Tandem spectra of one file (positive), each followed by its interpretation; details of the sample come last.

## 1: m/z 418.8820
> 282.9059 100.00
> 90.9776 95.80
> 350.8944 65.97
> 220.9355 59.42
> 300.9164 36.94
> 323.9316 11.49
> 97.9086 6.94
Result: Likely inorganic or metal-containing ion. Confidence 0.80. RT = 22.0 min Energy setting: 25.

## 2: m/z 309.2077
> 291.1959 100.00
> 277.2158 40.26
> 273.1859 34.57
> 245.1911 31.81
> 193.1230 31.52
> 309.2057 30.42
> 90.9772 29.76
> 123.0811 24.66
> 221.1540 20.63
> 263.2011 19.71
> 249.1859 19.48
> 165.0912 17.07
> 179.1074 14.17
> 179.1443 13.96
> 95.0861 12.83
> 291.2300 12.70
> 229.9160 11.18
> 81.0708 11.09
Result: The ion is C18H29O4+. The spectrum may be mixed. RT = 22.0 min Energy setting: 25.

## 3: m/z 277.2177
> 277.2172 100.00 = precursor
> 231.2113 31.47
> 259.2072 19.52 = C18H27O+
> 133.1021 15.77 = C10H13+
> 249.2227 11.64 = C17H29O+
> 119.0860 10.33 = C9H11+
> 241.1960 8.84
> 121.1017 8.76 = C9H13+
> 107.0861 8.66 = C8H11+
> 165.0914 8.64
> 81.0707 8.50 = C6H9+
> 135.1174 7.87 = C10H15+
> 147.1173 7.73 = C11H15+
> 95.0862 7.39 = C7H11+
> 179.1071 7.24
> 93.0706 6.58 = C7H9+
> 109.1018 5.98 = C8H13+
> 161.0963 5.36
Result: The ion is C18H29O2+. Confidence 1.00. RT = 22.0 min Energy setting: 25.

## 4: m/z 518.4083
> 483.3706 100.00 = C28H51O6+
> 313.2751 66.36
> 227.1292 52.20 = C12H19O4+
> 245.1383 47.09
> 189.1125 27.71
> 125.0965 16.44 = C8H13O+
> 239.2387 10.85 = C16H31O+
> 229.8419 9.18
> 110.9198 8.88
> 158.0759 8.37
> 243.1646 7.35
> 173.9720 7.18
> 119.1514 6.81
Result: Ion formula probably C28H56NO7+. RT = 22.0 min Energy setting: 25.

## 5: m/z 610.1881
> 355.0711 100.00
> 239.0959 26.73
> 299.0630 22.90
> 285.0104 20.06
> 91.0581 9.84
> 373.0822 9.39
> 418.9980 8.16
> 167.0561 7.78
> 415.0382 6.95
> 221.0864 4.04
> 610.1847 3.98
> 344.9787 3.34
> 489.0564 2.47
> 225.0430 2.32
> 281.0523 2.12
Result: Likely siloxane background ion. Confidence 0.95. RT = 22.0 min Energy setting: 25.

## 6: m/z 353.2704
> 353.2732 100.00 = precursor
> 109.1021 52.25 = C8H13+
> 81.0707 52.20 = C6H9+
> 95.0860 48.58 = C7H11+
> 90.9770 42.02
> 279.2318 40.87
> 228.9215 32.74
> 261.2213 31.42
> 135.1172 25.78 = C10H15+
> 293.2126 24.15 = C18H29O3+
> 121.1026 22.55 = C9H13+
> 168.0223 21.37
> 149.1335 21.03 = C11H17+
> 302.9686 19.46
> 141.1052 18.92
Result: Tentatively the lipid MG 18:3 (C21H36O4, [M+H]+). Confidence 0.69. RT = 21.9 min Energy setting: 25.

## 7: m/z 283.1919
> 247.1707 100.00 = C16H23O2+
> 265.1806 95.75
> 265.2164 75.39
> 95.0865 65.19 = C7H11+
> 89.0605 59.77
> 232.9292 52.15
> 109.1021 51.03 = C8H13+
> 81.0707 46.92 = C6H9+
> 250.9397 46.83
> 121.1021 46.63 = C9H13+
> 149.1334 40.19 = C11H17+
> 93.0708 36.67 = C7H9+
> 135.1175 34.81 = C10H15+
> 83.0865 34.64 = C6H11+
> 141.1286 32.32 = C9H17O+
> 237.1860 32.28 = C15H25O2+
> 133.1019 30.49 = C10H13+
> 133.0868 29.88
Result: Likely formula C16H26O4 ([M+H]+, ion C16H27O4+). Confidence 0.76. The spectrum may be mixed. RT = 22.0 min Energy setting: 25.

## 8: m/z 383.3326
> 383.3322 100.00 = precursor
> 81.0709 3.09 = C6H9+
> 157.1021 1.14 = C12H13+
> 247.2430 0.98
> 163.1493 0.94 = C12H19+
> 95.0863 0.85 = C7H11+
> 107.0500 0.66 = C7H7O+
> 365.3208 0.66
Result: [M+H]+ of C27H42O; best candidate, uncertain: 3,5-cholestadien-7-one, CC(C)CCCC(C)C1CCC2C3C(=O)C=C4C=CCCC4(C)C3CCC12C. Confidence 0.51. RT = 21.9 min Energy setting: 25.
Candidates, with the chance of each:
- 3,5-cholestadien-7-one, CC(C)CCCC(C)C1CCC2C3C(=O)C=C4C=CCCC4(C)C3CCC12C as [M+H]+ (51%)
- CC(C)CCCC(C)C1CCC2C3=CC=C4CC(=O)CCC4(C)C3CCC21C as [M+H]+ (13%)
- 7-Oxocholesterol, CC(C)CCCC(C)C1CCC2C3C(=O)C=C4CC(O)CCC4(C)C3CCC12C as [M+H-H2O]+ (4%)
- CC(C)CCCC(C)C1CCC2C3C(C=O)=C4C=CCCC4(C)C3CCC12C as [M+H]+ (4%)
- other (28%)

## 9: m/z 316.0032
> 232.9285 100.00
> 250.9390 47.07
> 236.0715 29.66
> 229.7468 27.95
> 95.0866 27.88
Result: Likely inorganic or metal-containing ion. Confidence 0.80. RT = 22.0 min Energy setting: 25.

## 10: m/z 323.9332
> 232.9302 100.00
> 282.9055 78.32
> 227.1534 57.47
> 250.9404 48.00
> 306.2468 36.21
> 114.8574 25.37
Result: Likely inorganic or metal-containing ion. A better scan would help confirm this. Confidence 0.78. RT = 22.0 min Energy setting: 25.

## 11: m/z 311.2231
> 293.2122 100.00
> 275.2014 95.56
> 164.9216 62.84
> 95.0861 46.36 = C7H11+
> 279.2316 46.14
> 109.1019 39.09 = C8H13+
> 311.2219 34.33 = precursor
> 81.0707 33.45 = C6H9+
> 121.1017 30.66 = C9H13+
> 247.2058 28.49
> 141.1281 25.81 = C9H17O+
> 123.1178 25.39 = C9H15+
> 125.0967 25.20 = C8H13O+
> 83.0865 22.11 = C6H11+
> 135.1174 22.07 = C10H15+
> 123.0816 21.22 = C8H11O+
> 228.8956 20.74
> 265.2173 20.39
Result: The ion is C18H31O4+. Confidence 1.00. RT = 21.9 min Energy setting: 25.

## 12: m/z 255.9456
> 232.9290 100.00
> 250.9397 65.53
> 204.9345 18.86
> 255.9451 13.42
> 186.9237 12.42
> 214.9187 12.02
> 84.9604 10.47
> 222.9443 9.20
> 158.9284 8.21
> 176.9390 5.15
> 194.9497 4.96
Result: Likely inorganic or metal-containing ion. Confidence 0.80. RT = 22.0 min Energy setting: 25.

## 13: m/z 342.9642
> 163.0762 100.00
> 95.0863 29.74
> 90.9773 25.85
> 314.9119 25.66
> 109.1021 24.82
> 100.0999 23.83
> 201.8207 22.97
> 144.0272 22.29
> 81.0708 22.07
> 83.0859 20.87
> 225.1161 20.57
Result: By mass alone: 109.1021 C8H13+, 95.0863 C7H11+, 83.0859 C6H11+, 81.0708 C6H9+. Formula: undetermined. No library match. The spectrum may be mixed. RT = 21.9 min Energy setting: 25.

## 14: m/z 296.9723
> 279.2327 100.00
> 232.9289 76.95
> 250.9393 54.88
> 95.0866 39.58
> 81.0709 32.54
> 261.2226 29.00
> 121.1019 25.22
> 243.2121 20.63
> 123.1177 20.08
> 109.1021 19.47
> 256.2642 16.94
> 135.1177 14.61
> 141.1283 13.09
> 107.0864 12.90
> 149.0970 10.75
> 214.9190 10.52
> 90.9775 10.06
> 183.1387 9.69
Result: By mass alone: 95.0866 C7H11+, 81.0709 C6H9+. Formula: undetermined. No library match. The spectrum may be mixed. RT = 22.0 min Energy setting: 25.

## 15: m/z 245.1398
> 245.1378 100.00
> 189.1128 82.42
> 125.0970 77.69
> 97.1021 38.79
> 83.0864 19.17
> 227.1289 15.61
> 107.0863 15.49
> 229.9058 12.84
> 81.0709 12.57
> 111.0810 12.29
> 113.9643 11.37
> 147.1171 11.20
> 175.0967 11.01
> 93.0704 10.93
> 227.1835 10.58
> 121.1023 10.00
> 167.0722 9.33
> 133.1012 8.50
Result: Precursor loses H2O to 227.1289, C6H10O5 to 83.0864. By mass alone: 125.0970 C8H13O+, 121.1023 C9H13+, 111.0810 C7H11O+, 107.0863 C8H11+, 97.1021 C7H13+, 93.0704 C7H9+, 83.0864 C6H11+, 81.0709 C6H9+. Formula: undetermined. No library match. RT = 22.0 min Energy setting: 25.

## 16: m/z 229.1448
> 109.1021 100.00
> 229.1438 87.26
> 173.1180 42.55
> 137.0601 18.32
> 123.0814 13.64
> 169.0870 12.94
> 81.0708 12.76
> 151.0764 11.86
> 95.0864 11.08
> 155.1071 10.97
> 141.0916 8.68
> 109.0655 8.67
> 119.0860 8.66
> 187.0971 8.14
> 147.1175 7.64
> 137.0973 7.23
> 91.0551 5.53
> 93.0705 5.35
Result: By mass alone: 137.0973 C9H13O+, 123.0814 C8H11O+, 109.1021 C8H13+, 109.0655 C7H9O+, 95.0864 C7H11+, 93.0705 C7H9+, 81.0708 C6H9+. Formula: undetermined. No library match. RT = 22.0 min Energy setting: 25.

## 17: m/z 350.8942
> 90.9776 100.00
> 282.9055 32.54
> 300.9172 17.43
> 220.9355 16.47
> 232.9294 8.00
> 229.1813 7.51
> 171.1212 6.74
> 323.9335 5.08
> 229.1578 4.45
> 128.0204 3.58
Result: Likely inorganic or metal-containing ion. Confidence 0.80. RT = 22.0 min Energy setting: 25.

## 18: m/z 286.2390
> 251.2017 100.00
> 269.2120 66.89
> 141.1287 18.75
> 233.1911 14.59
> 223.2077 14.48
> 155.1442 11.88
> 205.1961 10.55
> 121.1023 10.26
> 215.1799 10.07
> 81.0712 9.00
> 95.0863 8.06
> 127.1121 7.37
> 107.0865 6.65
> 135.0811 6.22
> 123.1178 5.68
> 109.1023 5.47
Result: Likely formula C16H28O3 ([M+NH4]+, ion C16H32NO3+). RT = 22.0 min Energy setting: 25.

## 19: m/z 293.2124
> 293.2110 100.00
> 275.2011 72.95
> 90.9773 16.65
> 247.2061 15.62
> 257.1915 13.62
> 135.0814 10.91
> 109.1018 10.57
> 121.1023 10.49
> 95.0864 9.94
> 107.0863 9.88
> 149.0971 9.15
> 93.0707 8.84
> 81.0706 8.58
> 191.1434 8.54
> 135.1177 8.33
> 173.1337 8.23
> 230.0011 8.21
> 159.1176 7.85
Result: Precursor loses 2 H2O to 257.1915. By mass alone: 173.1337 C13H17+, 159.1176 C12H15+, 149.0971 C10H13O+, 135.1177 C10H15+, 135.0814 C9H11O+, 121.1023 C9H13+, 109.1018 C8H13+, 107.0863 C8H11+, 95.0864 C7H11+, 93.0707 C7H9+, 81.0706 C6H9+. Formula: undetermined. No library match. RT = 21.9 min Energy setting: 25.

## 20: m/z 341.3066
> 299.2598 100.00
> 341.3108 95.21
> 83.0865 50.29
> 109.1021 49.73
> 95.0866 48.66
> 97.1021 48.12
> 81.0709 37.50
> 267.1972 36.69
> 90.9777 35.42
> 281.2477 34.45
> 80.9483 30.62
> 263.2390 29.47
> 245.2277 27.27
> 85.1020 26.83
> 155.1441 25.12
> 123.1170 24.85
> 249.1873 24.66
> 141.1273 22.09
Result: Precursor loses C3H6 to 299.2598. Candidate ion formulas, none certain: C21H41O3+ (56% of fragment height). Under C21H41O3+: fragments: 299.2598 C18H35O3+, 263.2390 C18H31O+, 245.2277 C18H29+, 155.1441 C10H19O+, 123.1170 C9H15+, 109.1021 C8H13+, 97.1021 C7H13+, 95.0866 C7H11+, 85.1020 C6H13+, 83.0865 C6H11+, 81.0709 C6H9+. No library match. RT = 21.9 min Energy setting: 25.

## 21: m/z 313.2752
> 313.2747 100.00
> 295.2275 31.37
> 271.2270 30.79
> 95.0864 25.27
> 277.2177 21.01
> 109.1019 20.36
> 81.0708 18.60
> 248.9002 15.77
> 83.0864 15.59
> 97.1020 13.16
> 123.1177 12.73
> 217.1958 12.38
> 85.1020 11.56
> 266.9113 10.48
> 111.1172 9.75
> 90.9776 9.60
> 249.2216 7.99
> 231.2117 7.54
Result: The ion is C19H37O3+. Possibly formed in the source. The spectrum may be mixed. RT = 22.0 min Energy setting: 25.

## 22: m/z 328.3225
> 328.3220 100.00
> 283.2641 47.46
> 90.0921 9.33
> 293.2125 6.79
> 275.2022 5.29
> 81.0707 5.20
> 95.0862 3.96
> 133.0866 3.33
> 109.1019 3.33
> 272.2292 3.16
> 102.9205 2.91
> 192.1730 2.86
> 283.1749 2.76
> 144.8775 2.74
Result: Ion formula probably C20H42NO2+. The call may need more than this one scan. RT = 21.9 min Energy setting: 25.

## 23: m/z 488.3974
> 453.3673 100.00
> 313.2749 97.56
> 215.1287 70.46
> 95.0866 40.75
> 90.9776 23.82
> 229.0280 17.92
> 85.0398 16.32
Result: The ion is C27H54NO6+. RT = 22.0 min Energy setting: 25.

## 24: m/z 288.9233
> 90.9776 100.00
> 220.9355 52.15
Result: Likely inorganic or metal-containing ion. Confidence 0.65. RT = 21.9 min Energy setting: 25.

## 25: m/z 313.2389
> 271.2278 100.00
> 295.2286 94.27 = C18H31O3+
> 95.0864 84.15 = C7H11+
> 109.1020 57.40 = C8H13+
> 277.2169 55.13
> 81.0707 54.88 = C6H9+
> 97.1020 51.59 = C7H13+
> 83.0864 50.64 = C6H11+
> 248.9016 49.61
> 123.1174 48.30 = C9H15+
> 217.1957 37.51
> 85.1020 34.66 = C6H13+
> 111.1179 26.75 = C8H15+
> 90.9775 25.81
> 220.9064 24.04
> 141.1279 22.97 = C9H17O+
> 231.2107 22.15
> 121.1022 21.50 = C9H13+
Result: The ion is C18H33O4+. Confidence 0.98. The spectrum may be mixed. RT = 22.0 min Energy setting: 25.

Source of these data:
Sample origin: Mus musculus
MS platform: Thermo Q Exactive Plus Orbitrap
Treatment: normal diet
Method: positive mode, reversed phase C18
Time: 16 weeks
Material: liver
Genotype: wild type
This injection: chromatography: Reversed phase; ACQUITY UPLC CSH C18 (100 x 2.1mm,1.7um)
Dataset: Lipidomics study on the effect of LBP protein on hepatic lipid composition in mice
